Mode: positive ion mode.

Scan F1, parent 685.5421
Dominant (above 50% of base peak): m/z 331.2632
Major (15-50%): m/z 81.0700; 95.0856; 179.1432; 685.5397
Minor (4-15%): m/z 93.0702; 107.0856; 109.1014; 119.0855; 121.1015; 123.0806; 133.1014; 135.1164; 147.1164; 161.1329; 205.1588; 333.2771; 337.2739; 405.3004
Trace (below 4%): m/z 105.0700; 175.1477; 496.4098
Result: Ion formula probably C39H74NO8+. The selected precursor is its M+1 isotope peak. Confidence 0.51. Eluted at 6.5 min.

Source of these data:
Source: Cucumis melo
Instrument: Q Exactive
Study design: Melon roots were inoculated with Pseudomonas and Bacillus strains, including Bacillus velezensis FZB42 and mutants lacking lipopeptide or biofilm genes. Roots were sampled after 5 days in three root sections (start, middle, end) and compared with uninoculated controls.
Time: 5 days
Material: root, start section
Project: bacterized roots
